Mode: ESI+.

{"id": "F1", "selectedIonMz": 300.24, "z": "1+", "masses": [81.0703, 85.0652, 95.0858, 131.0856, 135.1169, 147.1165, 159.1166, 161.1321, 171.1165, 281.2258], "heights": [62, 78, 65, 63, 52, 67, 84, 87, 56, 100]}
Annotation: Ion formula probably C21H31O+. What was isolated is the M+1 isotope of that ion. Confidence 0.71. Elutes at 5.1 min.

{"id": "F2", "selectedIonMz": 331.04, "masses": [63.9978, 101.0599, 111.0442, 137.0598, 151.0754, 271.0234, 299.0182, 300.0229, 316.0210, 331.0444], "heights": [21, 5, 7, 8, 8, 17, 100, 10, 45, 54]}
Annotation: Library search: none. No confident formula. Small ions: 111.0442 C6H7O2+, 101.0599 C5H9O2+. Elutes at 2.0 min.

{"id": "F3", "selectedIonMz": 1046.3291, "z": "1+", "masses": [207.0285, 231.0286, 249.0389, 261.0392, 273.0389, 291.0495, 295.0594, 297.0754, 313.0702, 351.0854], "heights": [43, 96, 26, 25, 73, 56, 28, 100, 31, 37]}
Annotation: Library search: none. No confident formula. Elutes at 1.9 min.

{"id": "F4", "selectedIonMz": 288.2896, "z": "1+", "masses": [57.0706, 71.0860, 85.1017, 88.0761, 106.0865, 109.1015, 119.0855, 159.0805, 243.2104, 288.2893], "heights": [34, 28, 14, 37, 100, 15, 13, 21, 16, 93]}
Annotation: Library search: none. No confident formula. Small ions: 106.0865 C4H12NO2+, 88.0761 C4H10NO+, 85.1017 C6H13+, 71.0860 C5H11+. Elutes at 4.3 min.

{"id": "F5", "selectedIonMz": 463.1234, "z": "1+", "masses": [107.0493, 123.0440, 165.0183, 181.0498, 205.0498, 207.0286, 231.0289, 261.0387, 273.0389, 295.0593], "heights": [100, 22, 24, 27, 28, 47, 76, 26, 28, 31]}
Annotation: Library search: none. No confident formula. Small ions: 123.0440 C7H7O2+, 107.0493 C7H7O+. Elutes at 1.7 min.

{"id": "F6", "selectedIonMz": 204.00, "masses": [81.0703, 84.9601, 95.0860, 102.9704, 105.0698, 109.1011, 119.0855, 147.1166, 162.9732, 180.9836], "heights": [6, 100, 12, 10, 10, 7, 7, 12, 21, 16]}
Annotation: Reads as calcium adduct ion (CaC5H10NO3S+). Confidence 0.53. Elutes at 2.8 min.

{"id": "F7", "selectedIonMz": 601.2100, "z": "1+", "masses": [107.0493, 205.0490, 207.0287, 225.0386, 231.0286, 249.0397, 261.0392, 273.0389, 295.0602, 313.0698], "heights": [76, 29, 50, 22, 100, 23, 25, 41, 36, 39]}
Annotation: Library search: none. No confident formula. Small ions: 107.0493 C7H7O+. Elutes at 1.5 min.

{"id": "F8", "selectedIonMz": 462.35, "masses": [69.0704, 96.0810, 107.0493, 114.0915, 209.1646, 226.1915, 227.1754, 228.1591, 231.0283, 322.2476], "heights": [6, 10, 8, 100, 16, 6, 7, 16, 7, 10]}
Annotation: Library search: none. No confident formula. Small ions: 114.0915 C6H12NO+, 107.0493 C7H7O+, 96.0810 C6H10N+, 69.0704 C5H9+. Elutes at 2.4 min.

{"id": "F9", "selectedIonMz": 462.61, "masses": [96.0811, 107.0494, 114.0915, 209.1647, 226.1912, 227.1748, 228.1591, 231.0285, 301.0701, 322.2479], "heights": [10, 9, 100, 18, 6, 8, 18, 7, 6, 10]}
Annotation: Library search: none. No confident formula. Small ions: 114.0915 C6H12NO+, 107.0494 C7H7O+, 96.0811 C6H10N+. Elutes at 2.3 min.

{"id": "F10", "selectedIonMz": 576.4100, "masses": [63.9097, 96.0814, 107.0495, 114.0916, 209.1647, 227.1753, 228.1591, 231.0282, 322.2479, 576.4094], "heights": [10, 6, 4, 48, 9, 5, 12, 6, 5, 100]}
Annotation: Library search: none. No confident formula. Small ions: 114.0916 C6H12NO+, 107.0495 C7H7O+, 96.0814 C6H10N+. Elutes at 2.5 min.

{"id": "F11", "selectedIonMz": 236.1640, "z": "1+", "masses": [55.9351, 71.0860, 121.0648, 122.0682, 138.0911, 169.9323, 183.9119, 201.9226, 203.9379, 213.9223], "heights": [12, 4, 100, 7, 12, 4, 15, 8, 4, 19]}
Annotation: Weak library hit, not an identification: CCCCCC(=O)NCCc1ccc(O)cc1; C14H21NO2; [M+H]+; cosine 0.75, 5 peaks. No confident formula. Small ions: 121.0648 C8H9O+. Elutes at 3.2 min.

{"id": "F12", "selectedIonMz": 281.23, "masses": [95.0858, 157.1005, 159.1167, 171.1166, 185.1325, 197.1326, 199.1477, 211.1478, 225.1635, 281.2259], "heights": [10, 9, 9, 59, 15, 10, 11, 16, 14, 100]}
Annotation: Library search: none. No confident formula. Small ions: 95.0858 C7H11+. Elutes at 5.1 min.

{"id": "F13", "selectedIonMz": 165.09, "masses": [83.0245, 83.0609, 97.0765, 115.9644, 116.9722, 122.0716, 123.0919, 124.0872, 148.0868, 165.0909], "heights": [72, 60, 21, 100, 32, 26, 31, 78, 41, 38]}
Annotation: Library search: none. No confident formula. Small ions: 148.0868 C8H10N3+, 124.0872 C6H10N3+, 123.0919 C7H11N2+, 122.0716 C6H8N3+, 97.0765 C5H9N2+. Elutes at 0.8 min.

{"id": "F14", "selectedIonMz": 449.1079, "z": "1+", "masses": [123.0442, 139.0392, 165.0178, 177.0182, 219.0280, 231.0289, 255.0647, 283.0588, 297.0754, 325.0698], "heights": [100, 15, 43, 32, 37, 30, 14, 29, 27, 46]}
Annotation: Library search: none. No confident formula. Small ions: 139.0392 C7H7O3+, 123.0442 C7H7O2+. Elutes at 1.1 min.

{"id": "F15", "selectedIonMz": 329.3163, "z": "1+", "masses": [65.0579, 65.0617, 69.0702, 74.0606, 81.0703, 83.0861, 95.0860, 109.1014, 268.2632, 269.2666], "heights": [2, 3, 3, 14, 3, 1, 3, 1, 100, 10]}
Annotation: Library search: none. No confident formula. Small ions: 74.0606 C3H8NO+. Elutes at 5.0 min.

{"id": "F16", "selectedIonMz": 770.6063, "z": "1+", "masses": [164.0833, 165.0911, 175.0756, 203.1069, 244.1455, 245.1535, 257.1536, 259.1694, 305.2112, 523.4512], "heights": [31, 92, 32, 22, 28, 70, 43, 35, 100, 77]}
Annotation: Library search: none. No confident formula. Elutes at 0.8 min.

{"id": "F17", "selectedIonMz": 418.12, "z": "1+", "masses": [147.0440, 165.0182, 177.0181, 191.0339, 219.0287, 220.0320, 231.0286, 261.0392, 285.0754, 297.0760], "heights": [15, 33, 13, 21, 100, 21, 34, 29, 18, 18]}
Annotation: Ion formula probably C21H21O9+. What was isolated is the M+1 isotope of that ion. Confidence 0.68. Elutes at 1.8 min.

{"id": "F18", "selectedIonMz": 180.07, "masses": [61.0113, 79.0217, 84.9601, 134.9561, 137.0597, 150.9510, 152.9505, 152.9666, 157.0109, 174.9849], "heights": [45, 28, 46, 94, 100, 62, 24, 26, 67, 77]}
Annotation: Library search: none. No confident formula. Elutes at 1.1 min.

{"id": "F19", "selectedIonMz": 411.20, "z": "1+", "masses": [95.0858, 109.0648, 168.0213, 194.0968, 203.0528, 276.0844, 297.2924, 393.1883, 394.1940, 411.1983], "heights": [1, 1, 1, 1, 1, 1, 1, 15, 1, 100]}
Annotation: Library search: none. No confident formula. Small ions: 109.0648 C7H9O+, 95.0858 C7H11+. Elutes at 1.7 min.

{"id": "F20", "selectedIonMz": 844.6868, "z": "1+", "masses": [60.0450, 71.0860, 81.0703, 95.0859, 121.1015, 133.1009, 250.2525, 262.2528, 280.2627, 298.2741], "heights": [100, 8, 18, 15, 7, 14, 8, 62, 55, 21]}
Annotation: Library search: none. No confident formula. Small ions: 95.0859 C7H11+, 81.0703 C6H9+, 71.0860 C5H11+, 60.0450 C2H6NO+. Elutes at 4.7 min.

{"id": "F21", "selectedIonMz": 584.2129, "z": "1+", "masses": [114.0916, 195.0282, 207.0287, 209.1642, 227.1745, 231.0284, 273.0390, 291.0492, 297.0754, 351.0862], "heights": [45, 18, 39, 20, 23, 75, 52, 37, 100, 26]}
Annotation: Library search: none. No confident formula. Small ions: 114.0916 C6H12NO+. Elutes at 1.9 min.

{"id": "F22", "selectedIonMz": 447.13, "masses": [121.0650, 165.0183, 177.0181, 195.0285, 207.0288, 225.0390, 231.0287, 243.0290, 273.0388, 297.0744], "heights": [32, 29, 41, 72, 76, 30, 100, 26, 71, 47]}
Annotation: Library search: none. No confident formula. Small ions: 121.0650 C8H9O+. Elutes at 2.2 min.

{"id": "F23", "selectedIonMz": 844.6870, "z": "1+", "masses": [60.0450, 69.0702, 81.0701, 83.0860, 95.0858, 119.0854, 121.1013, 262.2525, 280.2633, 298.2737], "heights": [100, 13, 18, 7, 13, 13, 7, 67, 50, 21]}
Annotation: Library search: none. No confident formula. Small ions: 119.0854 C9H11+, 95.0858 C7H11+, 83.0860 C6H11+, 81.0701 C6H9+, 69.0702 C5H9+, 60.0450 C2H6NO+. Elutes at 4.0 min.

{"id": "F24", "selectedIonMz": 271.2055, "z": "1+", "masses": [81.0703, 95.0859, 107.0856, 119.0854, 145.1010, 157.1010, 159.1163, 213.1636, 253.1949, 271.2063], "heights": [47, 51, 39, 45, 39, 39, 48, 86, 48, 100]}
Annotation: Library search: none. No confident formula. Small ions: 157.1010 C12H13+, 145.1010 C11H13+, 119.0854 C9H11+, 107.0856 C8H11+, 95.0859 C7H11+, 81.0703 C6H9+. Elutes at 4.1 min.

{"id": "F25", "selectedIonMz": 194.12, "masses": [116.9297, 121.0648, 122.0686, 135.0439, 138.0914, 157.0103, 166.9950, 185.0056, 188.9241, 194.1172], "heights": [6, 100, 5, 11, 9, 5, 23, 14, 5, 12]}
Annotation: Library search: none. No confident formula. Elutes at 1.8 min.

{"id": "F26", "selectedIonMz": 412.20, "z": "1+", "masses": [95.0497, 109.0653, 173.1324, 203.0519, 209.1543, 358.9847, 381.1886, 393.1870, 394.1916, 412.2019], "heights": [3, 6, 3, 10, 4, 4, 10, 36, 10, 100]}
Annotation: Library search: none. No confident formula. Small ions: 173.1324 C13H17+, 109.0653 C7H9O+, 95.0497 C6H7O+. Elutes at 1.7 min.

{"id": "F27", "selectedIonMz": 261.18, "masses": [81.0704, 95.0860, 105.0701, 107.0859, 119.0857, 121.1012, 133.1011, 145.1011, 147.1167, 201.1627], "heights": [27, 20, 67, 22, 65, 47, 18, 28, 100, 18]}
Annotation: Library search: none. No confident formula. Small ions: 95.0860 C7H11+, 81.0704 C6H9+. Elutes at 4.4 min.

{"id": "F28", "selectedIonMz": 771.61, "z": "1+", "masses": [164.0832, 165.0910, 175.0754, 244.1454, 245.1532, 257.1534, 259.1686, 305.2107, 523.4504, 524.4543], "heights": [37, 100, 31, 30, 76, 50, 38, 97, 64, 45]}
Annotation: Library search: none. No confident formula. Elutes at 0.8 min.

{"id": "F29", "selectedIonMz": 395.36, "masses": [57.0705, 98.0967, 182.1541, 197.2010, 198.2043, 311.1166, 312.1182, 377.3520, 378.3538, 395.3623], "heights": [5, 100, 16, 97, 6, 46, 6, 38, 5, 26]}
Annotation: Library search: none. No confident formula. Small ions: 98.0967 C6H12N+, 57.0705 C4H9+. Elutes at 5.0 min.

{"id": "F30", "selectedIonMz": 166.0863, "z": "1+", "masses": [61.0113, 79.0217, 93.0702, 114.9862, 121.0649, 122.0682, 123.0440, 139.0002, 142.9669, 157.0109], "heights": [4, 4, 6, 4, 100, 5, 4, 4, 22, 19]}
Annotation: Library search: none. No confident formula. Small ions: 121.0649 C8H9O+, 93.0702 C7H9+. Elutes at 1.3 min.

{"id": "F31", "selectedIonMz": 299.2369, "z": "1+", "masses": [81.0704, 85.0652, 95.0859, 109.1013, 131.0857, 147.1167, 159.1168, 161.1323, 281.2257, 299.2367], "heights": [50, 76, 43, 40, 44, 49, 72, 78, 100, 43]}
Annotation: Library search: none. No confident formula. Small ions: 161.1323 C12H17+, 159.1168 C12H15+, 147.1167 C11H15+, 131.0857 C10H11+, 109.1013 C8H13+, 95.0859 C7H11+, 85.0652 C5H9O+, 81.0704 C6H9+. Elutes at 5.1 min.

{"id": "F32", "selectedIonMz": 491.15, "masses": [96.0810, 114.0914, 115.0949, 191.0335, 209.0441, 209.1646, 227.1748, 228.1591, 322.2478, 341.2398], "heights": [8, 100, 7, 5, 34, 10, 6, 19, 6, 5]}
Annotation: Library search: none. No confident formula. Small ions: 114.0914 C6H12NO+, 96.0810 C6H10N+. Elutes at 2.7 min.

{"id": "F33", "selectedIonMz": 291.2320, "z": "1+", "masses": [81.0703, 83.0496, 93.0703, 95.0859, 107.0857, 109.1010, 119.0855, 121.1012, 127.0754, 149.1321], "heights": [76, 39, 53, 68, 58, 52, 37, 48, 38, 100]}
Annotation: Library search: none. No confident formula. Small ions: 127.0754 C7H11O2+, 119.0855 C9H11+, 109.1010 C8H13+, 107.0857 C8H11+, 95.0859 C7H11+, 93.0703 C7H9+, 83.0496 C5H7O+, 81.0703 C6H9+. Elutes at 4.9 min.

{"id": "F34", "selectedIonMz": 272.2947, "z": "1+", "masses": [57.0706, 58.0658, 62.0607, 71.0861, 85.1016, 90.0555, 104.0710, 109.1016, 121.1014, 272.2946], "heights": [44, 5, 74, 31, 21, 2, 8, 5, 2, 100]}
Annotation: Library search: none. No confident formula. Small ions: 85.1016 C6H13+, 71.0861 C5H11+. Elutes at 5.2 min.

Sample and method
Species: Euphorbiaceae
MS platform: Q-Exactive Plus
Preparation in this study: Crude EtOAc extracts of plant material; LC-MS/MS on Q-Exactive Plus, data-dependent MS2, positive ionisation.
Extract: ethyl acetate
Setting: New Caledonia
Method: Q-Exactive Plus, ddMS2, positive mode
Material: plant crude extract
Project: New Caledonian Euphorbiaceae part2
